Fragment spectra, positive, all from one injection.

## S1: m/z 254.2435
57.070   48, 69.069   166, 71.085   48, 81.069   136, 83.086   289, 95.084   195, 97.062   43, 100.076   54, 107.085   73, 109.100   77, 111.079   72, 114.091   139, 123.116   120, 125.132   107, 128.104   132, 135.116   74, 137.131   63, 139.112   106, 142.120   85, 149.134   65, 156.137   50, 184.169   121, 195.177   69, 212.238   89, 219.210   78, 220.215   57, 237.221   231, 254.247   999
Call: Unassigned. It comes off at 7.9 min.

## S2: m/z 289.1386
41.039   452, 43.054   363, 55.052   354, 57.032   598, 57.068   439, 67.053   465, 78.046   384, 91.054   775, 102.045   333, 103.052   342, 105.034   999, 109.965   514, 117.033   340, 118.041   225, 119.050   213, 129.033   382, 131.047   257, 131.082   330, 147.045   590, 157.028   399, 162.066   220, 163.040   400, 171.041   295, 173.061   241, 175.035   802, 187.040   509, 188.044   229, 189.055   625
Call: By mass alone: 91.054 C7H7+, 43.054 C3H7+, 41.039 C3H5+. Commonly read as 91.054 (benzyl or tropylium), though other structures fit. It comes off at 7.8 min.

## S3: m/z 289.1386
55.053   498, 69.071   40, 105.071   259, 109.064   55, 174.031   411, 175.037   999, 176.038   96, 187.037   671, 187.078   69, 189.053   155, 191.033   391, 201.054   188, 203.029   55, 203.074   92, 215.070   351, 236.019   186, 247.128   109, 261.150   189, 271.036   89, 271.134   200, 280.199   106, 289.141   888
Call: Neutral losses: C2H2O to 247.128. By mass alone: 105.071 C8H9+. It comes off at 7.9 min.

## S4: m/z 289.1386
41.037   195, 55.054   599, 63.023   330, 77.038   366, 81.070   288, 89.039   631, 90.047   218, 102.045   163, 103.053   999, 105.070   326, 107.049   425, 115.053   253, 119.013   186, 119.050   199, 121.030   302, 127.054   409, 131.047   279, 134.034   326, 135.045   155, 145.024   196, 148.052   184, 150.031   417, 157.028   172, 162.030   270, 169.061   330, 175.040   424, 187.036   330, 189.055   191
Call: Candidate ion formulas, none certain: C12H21N2O6+ (72% of fragment height). By mass alone: 127.054 C10H7+, 105.070 C8H9+, 89.039 C7H5+, 81.070 C6H9+, 77.038 C6H5+, 63.023 C5H3+, 55.054 C4H7+. It comes off at 7.8 min.

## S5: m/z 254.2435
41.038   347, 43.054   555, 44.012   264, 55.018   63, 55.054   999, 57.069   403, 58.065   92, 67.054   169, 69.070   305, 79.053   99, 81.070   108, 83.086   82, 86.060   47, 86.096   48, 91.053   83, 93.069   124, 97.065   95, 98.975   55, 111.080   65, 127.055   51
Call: By mass alone: 43.054 C3H7+, 41.038 C3H5+. It comes off at 7.9 min.

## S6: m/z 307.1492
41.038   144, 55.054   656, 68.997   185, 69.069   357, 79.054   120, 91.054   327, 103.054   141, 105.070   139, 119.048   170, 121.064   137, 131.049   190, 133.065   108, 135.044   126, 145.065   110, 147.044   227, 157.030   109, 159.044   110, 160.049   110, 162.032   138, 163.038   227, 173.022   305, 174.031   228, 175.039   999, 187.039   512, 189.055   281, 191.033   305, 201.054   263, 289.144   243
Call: By mass alone: 105.070 C8H9+, 103.054 C8H7+, 91.054 C7H7+, 79.054 C6H7+, 69.069 C5H9+, 55.054 C4H7+, 41.038 C3H5+. Commonly read as 91.054 (benzyl or tropylium), though other structures fit. It comes off at 7.8 min.

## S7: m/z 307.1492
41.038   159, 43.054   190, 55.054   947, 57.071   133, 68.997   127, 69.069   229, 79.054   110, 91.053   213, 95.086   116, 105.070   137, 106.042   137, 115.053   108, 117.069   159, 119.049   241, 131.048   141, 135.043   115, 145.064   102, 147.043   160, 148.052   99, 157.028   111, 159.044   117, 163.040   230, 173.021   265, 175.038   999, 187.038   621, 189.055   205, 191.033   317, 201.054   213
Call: By mass alone: 117.069 C9H9+, 105.070 C8H9+, 95.086 C7H11+, 79.054 C6H7+, 69.069 C5H9+, 57.071 C4H9+, 55.054 C4H7+, 43.054 C3H7+, 41.038 C3H5+. It comes off at 7.9 min.

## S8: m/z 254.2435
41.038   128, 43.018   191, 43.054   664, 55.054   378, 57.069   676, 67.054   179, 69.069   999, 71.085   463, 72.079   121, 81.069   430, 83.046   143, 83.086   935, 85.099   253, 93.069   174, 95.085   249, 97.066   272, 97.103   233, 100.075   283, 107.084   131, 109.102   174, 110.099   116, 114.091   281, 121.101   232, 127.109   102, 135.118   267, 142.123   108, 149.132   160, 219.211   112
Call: By mass alone: 43.054 C3H7+, 43.018 C2H3O+, 41.038 C3H5+. It comes off at 7.9 min.

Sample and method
Organism or sample type: Penicillium atrosanguineum
Mass spectrometer: 6545 Q-TOF LC/MS
Preparation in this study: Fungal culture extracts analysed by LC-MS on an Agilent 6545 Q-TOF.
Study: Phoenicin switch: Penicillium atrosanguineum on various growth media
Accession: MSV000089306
